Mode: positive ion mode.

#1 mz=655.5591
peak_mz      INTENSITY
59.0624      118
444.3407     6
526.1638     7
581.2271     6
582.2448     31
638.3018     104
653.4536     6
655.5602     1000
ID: Tentative composition C38H75N2O6+. Another ion of the same compound would help confirm this. Observed at 179 s.

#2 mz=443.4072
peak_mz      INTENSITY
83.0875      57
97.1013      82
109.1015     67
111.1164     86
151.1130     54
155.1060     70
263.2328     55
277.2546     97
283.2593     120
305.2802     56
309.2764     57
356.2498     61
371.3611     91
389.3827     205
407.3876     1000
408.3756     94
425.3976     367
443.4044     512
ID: Candidate ion formulas, none certain: C27H55O4+ 0.93. If right, neutral C27H54O4, [M+H]+. Assuming C27H55O4+: assigned ions: 425.3976 C27H53O3+, 407.3876 C27H51O2+, 155.1060 C9H15O2+, 151.1130 C10H15O+, 111.1164 C8H15+, 109.1015 C8H13+, 97.1013 C7H13+. Losses from the precursor: H2O to 425.3976, 2 H2O to 407.3876. Observed at 181 s.

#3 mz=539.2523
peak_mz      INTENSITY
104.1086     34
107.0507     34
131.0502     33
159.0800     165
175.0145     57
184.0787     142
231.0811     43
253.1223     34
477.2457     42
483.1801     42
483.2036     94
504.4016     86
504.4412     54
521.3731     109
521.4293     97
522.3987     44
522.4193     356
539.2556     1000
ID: Unknown. Observed at 181 s.

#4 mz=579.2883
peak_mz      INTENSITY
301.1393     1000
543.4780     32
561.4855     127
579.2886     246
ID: Composition C32H44NaO8+; not identified further. This scan alone may not settle the call. Observed at 182 s.
Peak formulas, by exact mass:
- 301.1393 = C16H22NaO4+
- 579.2886 = C32H44NaO8+ (precursor)

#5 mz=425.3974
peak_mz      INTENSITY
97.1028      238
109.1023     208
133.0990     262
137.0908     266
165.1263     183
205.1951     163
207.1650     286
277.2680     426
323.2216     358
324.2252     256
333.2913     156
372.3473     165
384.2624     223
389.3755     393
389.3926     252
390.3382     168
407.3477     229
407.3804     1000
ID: By mass alone: 109.1023 C8H13+. Observed at 182 s.

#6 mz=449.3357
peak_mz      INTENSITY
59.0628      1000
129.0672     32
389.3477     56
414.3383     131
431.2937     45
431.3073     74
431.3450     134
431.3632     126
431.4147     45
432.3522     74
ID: Tentative composition C26H45N2O4+. Another ion of the same compound would help confirm this. Observed at 183 s.

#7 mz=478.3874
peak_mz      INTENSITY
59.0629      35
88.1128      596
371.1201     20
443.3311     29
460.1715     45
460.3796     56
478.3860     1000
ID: Tentative composition C29H52NO4+. This scan alone may not settle the call. Observed at 183 s.
Peak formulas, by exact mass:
- 88.1128 = C5H14N+
- 460.3796 = C29H50NO3+ (H2O lost)
- 478.3860 = C29H52NO4+ (precursor)

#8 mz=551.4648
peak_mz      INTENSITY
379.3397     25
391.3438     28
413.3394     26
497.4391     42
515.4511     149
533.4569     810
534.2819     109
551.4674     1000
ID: Tentative composition C29H63N2O7+. Another ion of the same compound would help confirm this. Observed at 183 s.

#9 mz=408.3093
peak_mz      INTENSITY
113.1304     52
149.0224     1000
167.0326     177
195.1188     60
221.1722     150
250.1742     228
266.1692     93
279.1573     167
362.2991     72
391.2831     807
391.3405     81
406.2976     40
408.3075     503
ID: Likely formula C24H38O4 ([M+NH4]+, ion C24H42NO4+). Observed at 188 s.
Possible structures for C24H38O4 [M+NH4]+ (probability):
- Bis(2-ethylhexyl) terephthalate, CCCCC(CC)COC(=O)c1ccc(C(=O)OCC(CC)CCCC)cc1 (30%)
- bis(2-ethylhexyl) benzene-1,3-dicarboxylate, CCCCC(CC)COC(=O)c1cccc(C(=O)OCC(CC)CCCC)c1 (9%)
- dioctyl benzene-1,4-dicarboxylate, CCCCCCCCOC(=O)c1ccc(C(=O)OCCCCCCCC)cc1 (6%)
- bis(6-methylheptyl) benzene-1,3-dicarboxylate, CC(C)CCCCCOC(=O)c1cccc(C(=O)OCCCCCC(C)C)c1 (4%)
- dioctyl benzene-1,3-dicarboxylate, CCCCCCCCOC(=O)c1cccc(C(=O)OCCCCCCCC)c1 (4%)
- other (47%)
Peak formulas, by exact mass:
- 149.0224 = C8H5O3+
- 167.0326 = C8H7O4+
- 279.1573 = C16H23O4+ (C8H19N lost)
- 391.2831 = C24H39O4+ (NH3 lost)
- 408.3075 = C24H42NO4+ (precursor)

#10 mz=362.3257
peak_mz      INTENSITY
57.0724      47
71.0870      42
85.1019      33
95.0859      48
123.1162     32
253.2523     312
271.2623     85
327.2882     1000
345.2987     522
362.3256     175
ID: Likely the lipid MG 17:0 (C20H40O4, [M+NH4]+). Observed at 190 s.
Peak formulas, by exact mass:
- 95.0859 = C7H11+
- 253.2523 = C17H33O+ (C3H11NO3 lost)
- 271.2623 = C17H35O2+ (C3H9NO2 lost)
- 327.2882 = C20H39O3+ (H2O + NH3 lost)
- 345.2987 = C20H41O4+ (NH3 lost)
- 362.3256 = C20H44NO4+ (precursor)

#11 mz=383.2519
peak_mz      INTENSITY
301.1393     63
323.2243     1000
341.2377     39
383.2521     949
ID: Tentative composition C20H40KO4+. Another ion of the same compound would help confirm this. Observed at 193 s.

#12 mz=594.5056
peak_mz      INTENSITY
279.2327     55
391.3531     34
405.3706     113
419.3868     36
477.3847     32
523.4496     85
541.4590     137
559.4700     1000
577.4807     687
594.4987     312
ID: Likely formula C36H64O5 ([M+NH4]+, ion C36H68NO5+). Observed at 194 s.
Peak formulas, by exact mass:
- 279.2327 = C18H31O2+
- 405.3706 = C27H49O2+ (C9H19NO3 lost)
- 523.4496 = C36H59O2+ (H9NO3 lost)
- 541.4590 = C36H61O3+ (2 H2O + NH3 lost)
- 559.4700 = C36H63O4+ (H2O + NH3 lost)
- 577.4807 = C36H65O5+ (NH3 lost)

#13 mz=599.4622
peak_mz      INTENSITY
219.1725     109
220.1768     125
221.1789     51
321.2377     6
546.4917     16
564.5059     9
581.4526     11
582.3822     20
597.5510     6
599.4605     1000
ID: Tentative composition C36H64NaO5+. Another ion of the same compound would help confirm this. Observed at 194 s.

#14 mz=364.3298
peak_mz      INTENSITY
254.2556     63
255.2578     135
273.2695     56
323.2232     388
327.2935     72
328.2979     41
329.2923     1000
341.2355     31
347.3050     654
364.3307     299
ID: Losses from the precursor: NH3 to 347.3050, H2O + NH3 to 329.2923. Observed at 195 s.

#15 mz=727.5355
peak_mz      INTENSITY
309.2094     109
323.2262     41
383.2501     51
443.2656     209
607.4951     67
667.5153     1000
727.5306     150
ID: Candidate ion formulas, none certain: C40H76N2O7P+ 0.15. Losses from the precursor: C2H4O2 to 667.5153. Observed at 196 s.

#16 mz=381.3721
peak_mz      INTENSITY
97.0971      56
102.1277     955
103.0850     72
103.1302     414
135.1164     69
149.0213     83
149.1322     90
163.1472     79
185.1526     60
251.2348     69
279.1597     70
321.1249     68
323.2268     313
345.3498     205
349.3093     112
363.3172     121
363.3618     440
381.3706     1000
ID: Tentative composition C25H49O2+. Observed at 199 s.

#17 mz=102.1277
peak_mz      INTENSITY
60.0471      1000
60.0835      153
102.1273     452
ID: Tentative composition C6H16N+. Observed at 200 s.

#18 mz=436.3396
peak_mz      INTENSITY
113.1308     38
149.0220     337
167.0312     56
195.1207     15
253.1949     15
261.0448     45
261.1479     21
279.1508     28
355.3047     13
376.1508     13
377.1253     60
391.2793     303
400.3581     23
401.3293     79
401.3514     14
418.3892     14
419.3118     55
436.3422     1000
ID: Composition C26H46NO4+; not identified further. This scan alone may not settle the call. Observed at 201 s.

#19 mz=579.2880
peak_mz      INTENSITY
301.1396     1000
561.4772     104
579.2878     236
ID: Tentative composition C32H44NaO8+. Observed at 202 s.
Peak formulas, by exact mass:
- 301.1396 = C16H22NaO4+
- 579.2878 = C32H44NaO8+ (precursor)

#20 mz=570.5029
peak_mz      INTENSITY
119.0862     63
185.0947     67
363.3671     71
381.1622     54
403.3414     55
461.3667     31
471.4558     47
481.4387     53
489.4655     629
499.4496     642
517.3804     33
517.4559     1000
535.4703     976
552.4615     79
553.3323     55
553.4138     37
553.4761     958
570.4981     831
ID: Losses from the precursor: NH3 to 553.4761, H2O + NH3 to 535.4703. By mass alone: 119.0862 C9H11+. Observed at 207 s.

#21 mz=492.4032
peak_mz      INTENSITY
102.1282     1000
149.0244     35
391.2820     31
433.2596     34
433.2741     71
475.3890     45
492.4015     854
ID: Tentative composition C30H54NO4+. This scan alone may not settle the call. Observed at 209 s.
Peak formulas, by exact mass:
- 102.1282 = C6H16N+
- 492.4015 = C30H54NO4+ (precursor)

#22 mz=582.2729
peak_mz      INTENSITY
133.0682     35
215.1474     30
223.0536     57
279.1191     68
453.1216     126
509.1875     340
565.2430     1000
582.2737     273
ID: Tentative composition C29H46NO7P2+. Observed at 209 s.
Peak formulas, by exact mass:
- 453.1216 = C21H27O7P2+ (C8H19N lost)
- 509.1875 = C25H35O7P2+ (C4H11N lost)
- 565.2430 = C29H43O7P2+ (NH3 lost)
- 582.2737 = C29H46NO7P2+ (precursor)

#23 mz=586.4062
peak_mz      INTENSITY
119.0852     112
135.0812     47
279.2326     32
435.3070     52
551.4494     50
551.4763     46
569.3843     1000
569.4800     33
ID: Candidate ion formulas, none certain: C35H56NO6+ 0.40. Losses from the precursor: NH3 to 569.3843. By mass alone: 119.0852 C9H11+. Observed at 209 s.

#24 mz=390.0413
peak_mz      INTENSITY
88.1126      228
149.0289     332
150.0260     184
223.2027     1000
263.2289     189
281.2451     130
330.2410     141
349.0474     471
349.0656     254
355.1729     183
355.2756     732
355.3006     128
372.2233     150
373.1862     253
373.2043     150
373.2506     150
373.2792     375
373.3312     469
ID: By mass alone: 88.1126 C5H14N+. Observed at 211 s.

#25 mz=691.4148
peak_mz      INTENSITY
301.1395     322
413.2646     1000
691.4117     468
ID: Composition C40H60NaO8+; not identified further. This scan alone may not settle the call. Observed at 215 s.
Peak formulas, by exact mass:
- 301.1395 = C16H22NaO4+
- 413.2646 = C24H38NaO4+
- 691.4117 = C40H60NaO8+ (precursor)

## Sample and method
Organism: Homo sapiens
Material: serum
Method: positive mode QTOF
Time: baseline
Treatment: subcutaneous leptin
Clinical group: fatty liver disease (NAFLD)
Study: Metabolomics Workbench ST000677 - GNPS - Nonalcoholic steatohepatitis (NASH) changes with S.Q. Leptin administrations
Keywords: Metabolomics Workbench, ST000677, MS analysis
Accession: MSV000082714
